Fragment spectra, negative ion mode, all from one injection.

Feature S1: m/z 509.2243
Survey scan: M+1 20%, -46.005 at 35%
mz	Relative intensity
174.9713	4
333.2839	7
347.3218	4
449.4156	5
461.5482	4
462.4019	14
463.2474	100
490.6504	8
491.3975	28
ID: Best ion formula, uncertain: C22H37O13-. This ion alone may not settle the call. Some main peaks are unassigned, so the spectrum may be mixed. Eluted at 2484 s. Collision energy 35.

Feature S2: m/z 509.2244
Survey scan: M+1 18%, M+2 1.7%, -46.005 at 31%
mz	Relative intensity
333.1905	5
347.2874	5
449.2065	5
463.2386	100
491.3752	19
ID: Best ion formula, uncertain: C22H37O13-. This ion alone may not settle the call. Some main peaks are unassigned, so the spectrum may be mixed. Eluted at 2486 s. Collision energy 35.

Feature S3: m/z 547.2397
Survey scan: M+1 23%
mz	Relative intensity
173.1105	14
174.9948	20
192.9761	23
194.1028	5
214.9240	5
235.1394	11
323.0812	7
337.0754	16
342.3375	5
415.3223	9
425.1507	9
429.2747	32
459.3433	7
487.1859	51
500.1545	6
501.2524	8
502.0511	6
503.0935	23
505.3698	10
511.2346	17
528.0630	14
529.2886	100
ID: Best ion formula, uncertain: C25H39O13-. A better scan would help confirm this. Some main peaks are unassigned, so the spectrum may be mixed. Eluted at 2487 s. Collision energy 35.

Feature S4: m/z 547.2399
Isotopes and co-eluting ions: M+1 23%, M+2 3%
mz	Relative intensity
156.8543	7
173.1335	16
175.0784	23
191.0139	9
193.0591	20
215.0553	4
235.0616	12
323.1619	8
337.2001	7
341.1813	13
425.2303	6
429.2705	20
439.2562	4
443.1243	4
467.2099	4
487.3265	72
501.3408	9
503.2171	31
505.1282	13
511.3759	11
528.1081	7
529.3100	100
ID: Best ion formula, uncertain: C25H39O13-. A better scan would help confirm this. Some main peaks are unassigned, so the spectrum may be mixed. Eluted at 2490 s. Collision energy 35.

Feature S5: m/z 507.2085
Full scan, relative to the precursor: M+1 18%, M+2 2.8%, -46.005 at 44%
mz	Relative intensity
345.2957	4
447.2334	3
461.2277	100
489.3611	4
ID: Best ion formula, uncertain: C22H35O13-. A better scan would help confirm this. Some main peaks are unassigned, so the spectrum may be mixed. Eluted at 2494 s. Collision energy 35.

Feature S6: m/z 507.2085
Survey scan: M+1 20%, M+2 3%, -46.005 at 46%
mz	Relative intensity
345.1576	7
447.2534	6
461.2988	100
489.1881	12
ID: Best ion formula, uncertain: C22H35O13-. A better scan would help confirm this. Some main peaks are unassigned, so the spectrum may be mixed. Eluted at 2496 s. Collision energy 35.

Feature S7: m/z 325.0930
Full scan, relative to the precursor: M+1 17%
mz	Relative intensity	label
100.9977	13
112.9852	31
119.0116	37
161.0088	100	C5H5O6-
163.0175	7
281.1559	3
ID: Best ion formula, uncertain: C15H17O8-. A better scan would help confirm this. Confidence 0.74. Eluted at 2505 s. Collision energy 35.

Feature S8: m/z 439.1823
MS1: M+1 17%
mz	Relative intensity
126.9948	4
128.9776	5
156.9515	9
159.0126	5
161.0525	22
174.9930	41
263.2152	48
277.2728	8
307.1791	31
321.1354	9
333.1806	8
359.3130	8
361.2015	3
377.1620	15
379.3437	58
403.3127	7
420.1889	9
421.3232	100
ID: Best ion formula, uncertain: C18H31O12-. A better scan would help confirm this. Some main peaks are unassigned, so the spectrum may be mixed. Eluted at 2507 s. Collision energy 35.

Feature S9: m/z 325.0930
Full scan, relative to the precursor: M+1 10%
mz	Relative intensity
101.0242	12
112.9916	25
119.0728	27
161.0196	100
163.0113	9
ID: Best ion formula, uncertain: C15H17O8-. A better scan would help confirm this. Some main peaks are unassigned, so the spectrum may be mixed. Eluted at 2507 s. Collision energy 35.

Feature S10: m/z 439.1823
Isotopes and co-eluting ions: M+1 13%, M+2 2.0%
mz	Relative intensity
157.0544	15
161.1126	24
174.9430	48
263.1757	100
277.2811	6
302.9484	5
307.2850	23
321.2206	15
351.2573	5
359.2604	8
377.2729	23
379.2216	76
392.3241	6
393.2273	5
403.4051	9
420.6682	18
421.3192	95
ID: Best ion formula, uncertain: C18H31O12-. A better scan would help confirm this. Some main peaks are unassigned, so the spectrum may be mixed. Eluted at 2508 s. Collision energy 35.

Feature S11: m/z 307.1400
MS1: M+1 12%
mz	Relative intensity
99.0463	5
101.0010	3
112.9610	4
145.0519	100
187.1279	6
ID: Best ion formula, uncertain: C13H23O8-. A better scan would help confirm this. Eluted at 2513 s. Collision energy 35.

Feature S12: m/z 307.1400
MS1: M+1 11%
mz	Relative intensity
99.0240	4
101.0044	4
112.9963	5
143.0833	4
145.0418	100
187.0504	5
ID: Best ion formula, uncertain: C13H23O8-. A better scan would help confirm this. Some main peaks are unassigned, so the spectrum may be mixed. Eluted at 2515 s. Collision energy 35.

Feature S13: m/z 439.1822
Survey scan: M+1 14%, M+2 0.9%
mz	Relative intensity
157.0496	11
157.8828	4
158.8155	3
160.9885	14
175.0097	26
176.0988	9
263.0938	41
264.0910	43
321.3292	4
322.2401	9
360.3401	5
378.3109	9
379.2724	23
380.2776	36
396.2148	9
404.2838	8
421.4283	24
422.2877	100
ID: Best ion formula, uncertain: C18H31O12-. A better scan would help confirm this. Some main peaks are unassigned, so the spectrum may be mixed. Eluted at 2515 s. Collision energy 35.

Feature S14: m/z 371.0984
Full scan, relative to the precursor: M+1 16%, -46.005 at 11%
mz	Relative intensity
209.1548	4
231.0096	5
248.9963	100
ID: Best ion formula, uncertain: C16H19O10-. Some main peaks are unassigned, so the spectrum may be mixed. Eluted at 2518 s. Collision energy 35.

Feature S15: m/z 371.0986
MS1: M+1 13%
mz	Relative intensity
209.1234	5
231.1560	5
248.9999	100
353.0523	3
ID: Tentative formulas, best first: C17H18ClF2N2O3- 0.27. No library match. Eluted at 2518 s. Collision energy 35.

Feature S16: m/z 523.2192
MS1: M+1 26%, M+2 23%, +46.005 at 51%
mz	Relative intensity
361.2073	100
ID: Best ion formula, uncertain: C26H35O11-. A better scan would help confirm this. Eluted at 2519 s. Collision energy 35.

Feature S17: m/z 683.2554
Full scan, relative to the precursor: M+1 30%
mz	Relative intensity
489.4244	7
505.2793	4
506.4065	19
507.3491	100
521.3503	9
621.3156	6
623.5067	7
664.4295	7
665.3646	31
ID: Best ion formula, uncertain: C32H43O16-. Some main peaks are unassigned, so the spectrum may be mixed. Eluted at 2519 s. Collision energy 35.

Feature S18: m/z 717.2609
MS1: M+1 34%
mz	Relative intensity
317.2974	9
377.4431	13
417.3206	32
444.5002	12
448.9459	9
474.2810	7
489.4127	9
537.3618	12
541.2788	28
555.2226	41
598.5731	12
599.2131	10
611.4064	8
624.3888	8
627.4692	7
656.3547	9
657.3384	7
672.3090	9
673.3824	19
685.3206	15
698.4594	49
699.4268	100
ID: Best ion formula, uncertain: C32H45O18-. Some main peaks are unassigned, so the spectrum may be mixed. Eluted at 2523 s. Collision energy 35.

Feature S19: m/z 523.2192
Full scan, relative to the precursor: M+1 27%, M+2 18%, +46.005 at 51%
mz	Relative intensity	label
361.2034	100	C21H29O5-
ID: Best ion formula, uncertain: C26H35O11-. Confidence 0.66. Eluted at 2523 s. Collision energy 35.

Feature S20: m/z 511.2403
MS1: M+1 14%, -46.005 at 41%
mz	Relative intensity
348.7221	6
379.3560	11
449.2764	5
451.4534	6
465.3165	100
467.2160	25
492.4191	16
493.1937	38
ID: Best ion formula, uncertain: C22H39O13-. A better scan would help confirm this. Some main peaks are unassigned, so the spectrum may be mixed. Eluted at 2523 s. Collision energy 35.

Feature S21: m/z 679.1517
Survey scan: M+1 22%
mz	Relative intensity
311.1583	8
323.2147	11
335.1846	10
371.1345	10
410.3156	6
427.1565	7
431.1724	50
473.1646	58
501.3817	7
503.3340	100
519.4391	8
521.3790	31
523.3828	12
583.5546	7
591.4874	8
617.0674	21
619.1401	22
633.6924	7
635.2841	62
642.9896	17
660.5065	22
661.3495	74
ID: Best ion formula, uncertain: C30H31O18-. A better scan would help confirm this. Some main peaks are unassigned, so the spectrum may be mixed. Eluted at 2524 s. Collision energy 35.

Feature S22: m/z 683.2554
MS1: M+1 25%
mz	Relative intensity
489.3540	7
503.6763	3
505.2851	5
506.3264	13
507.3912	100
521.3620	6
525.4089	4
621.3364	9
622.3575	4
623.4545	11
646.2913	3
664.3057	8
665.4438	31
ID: Best ion formula, uncertain: C32H43O16-. This ion alone may not settle the call. Some main peaks are unassigned, so the spectrum may be mixed. Eluted at 2524 s. Collision energy 35.

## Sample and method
Listed for the study as a whole: Petroselinum crispum, blank sample
Acquired on: LTQ-FT (Thermo Fisher Scientific)
Run details: treatment: greenhouse grown, 34S labeled; cultivar: Paramount; organism: Petroselinum crispum
Title: LC-MS analysis of parsley
